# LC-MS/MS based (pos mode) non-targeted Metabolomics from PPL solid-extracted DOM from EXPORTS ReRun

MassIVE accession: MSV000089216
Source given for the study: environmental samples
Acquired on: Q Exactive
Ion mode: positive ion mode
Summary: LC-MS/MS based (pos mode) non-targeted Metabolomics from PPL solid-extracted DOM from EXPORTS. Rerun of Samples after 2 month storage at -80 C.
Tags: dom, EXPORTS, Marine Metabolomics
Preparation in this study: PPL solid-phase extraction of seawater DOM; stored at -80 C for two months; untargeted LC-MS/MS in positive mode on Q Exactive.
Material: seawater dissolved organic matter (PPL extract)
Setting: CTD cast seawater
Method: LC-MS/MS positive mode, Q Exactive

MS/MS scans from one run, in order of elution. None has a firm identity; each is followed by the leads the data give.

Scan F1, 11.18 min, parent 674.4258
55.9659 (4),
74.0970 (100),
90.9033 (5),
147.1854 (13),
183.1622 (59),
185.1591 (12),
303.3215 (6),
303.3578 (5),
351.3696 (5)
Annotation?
Fragments with one fitting formula: 74.0970 C4H12N+. Formula candidates: C38H60NO9+ 0.30.

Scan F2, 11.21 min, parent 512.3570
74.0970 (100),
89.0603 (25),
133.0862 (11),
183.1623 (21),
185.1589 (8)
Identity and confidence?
Fragments with one fitting formula: 133.0862 C6H13O3+, 89.0603 C4H9O2+, 74.0970 C4H12N+. Possible markers: 89.0603 (polyethylene glycol unit). Formula candidates: C28H50NO7+ 0.15.

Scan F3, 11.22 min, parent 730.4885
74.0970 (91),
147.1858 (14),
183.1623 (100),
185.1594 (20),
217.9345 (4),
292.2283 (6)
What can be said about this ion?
Fragments with one fitting formula: 74.0970 C4H12N+. Formula candidates: C42H68NO9+ 0.44.

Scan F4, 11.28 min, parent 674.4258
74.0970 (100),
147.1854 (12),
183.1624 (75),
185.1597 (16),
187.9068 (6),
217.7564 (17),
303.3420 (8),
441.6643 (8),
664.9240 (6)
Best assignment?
Fragments with one fitting formula: 74.0970 C4H12N+. Formula candidates: C38H60NO9+ 0.31.

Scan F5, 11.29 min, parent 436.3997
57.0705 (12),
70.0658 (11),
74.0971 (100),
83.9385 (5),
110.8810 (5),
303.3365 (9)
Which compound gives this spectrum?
The ion is C24H54NO5+. Class: Organooxygen compounds. This scan alone may not settle the call. (p = 0.97).
Peaks:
  57.0705 C4H9+

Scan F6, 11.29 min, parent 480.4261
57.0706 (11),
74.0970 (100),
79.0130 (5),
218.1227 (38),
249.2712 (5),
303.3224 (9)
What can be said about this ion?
The ion is C26H58NO6+. Class: Organooxygen compounds. This scan alone may not settle the call. (p = 0.96).
Peaks:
  57.0706 C4H9+

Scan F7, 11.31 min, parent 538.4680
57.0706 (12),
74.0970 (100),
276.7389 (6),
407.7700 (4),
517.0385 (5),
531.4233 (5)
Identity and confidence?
Tentative composition C29H64NO7+. This scan alone may not settle the call. (p = 0.79).
Peaks:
  57.0706 C4H9+

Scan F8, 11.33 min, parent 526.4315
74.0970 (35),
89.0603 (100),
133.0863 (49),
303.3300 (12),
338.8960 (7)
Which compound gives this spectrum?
Tentative composition C27H60NO8+. Class: Organooxygen compounds. (p = 0.55)

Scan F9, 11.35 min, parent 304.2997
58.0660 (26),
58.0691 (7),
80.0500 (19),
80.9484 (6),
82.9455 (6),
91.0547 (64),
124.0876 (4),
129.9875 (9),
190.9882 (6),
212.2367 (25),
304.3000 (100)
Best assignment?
[M]+ of C21H38N: Benzododecinium, CCCCCCCCCCCC[N+](C)(C)Cc1ccccc1, or an isomer much like it. Class: Benzene and substituted derivatives. This scan alone may not settle the call. (p = 0.90).
Peaks:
  58.0660 C3H8N+
  80.0500 C5H6N+
  91.0547 C7H7+
  304.3000 C21H38N+ precursor
Chance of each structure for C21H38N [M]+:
  Benzododecinium, CCCCCCCCCCCC[N+](C)(C)Cc1ccccc1 (0.90)
  other (0.10)

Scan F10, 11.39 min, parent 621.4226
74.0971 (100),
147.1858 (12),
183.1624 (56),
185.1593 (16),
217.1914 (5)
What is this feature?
Fragments with one fitting formula: 74.0971 C4H12N+. Formula candidates: C33H57N4O7+ 0.09.

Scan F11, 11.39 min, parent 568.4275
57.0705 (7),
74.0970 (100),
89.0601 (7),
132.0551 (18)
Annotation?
Fragments with one fitting formula: 89.0601 C4H9O2+, 74.0970 C4H12N+, 57.0705 C4H9+.

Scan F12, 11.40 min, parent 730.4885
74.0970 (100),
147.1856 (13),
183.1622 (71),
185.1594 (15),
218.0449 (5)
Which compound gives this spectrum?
Formula candidates: C42H68NO9+ 0.58. If right, neutral C42H67NO9, [M+H]+. Assuming C42H68NO9+: fragment formulas: 218.0449 C11H8NO4+, 74.0970 C4H12N+.

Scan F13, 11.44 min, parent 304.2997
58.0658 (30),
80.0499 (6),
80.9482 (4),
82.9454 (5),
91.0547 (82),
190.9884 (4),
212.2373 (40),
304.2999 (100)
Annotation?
[M]+ of C21H38N; a weak lead is Benzododecinium, CCCCCCCCCCCC[N+](C)(C)Cc1ccccc1 or something close to it. (p = 0.68).
Peaks:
  58.0658 C3H8N+
  80.0499 C5H6N+
  91.0547 C7H7+
  212.2373 C14H30N+
  304.2999 C21H38N+ precursor
Chance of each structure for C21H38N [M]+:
  Benzododecinium, CCCCCCCCCCCC[N+](C)(C)Cc1ccccc1 (0.68)
  Cetylpyridinium, CCCCCCCCCCCCCCCC[n+]1ccccc1 (0.06)
  other (0.26)

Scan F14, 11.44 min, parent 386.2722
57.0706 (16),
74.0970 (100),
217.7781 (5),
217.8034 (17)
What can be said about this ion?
Fragments with one fitting formula: 74.0970 C4H12N+. Formula candidates: C21H40NO3S+ 0.36.

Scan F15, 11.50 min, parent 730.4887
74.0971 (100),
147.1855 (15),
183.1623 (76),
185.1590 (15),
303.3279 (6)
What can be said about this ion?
Fragments with one fitting formula: 74.0971 C4H12N+. Formula candidates: C42H68NO9+ 0.47.
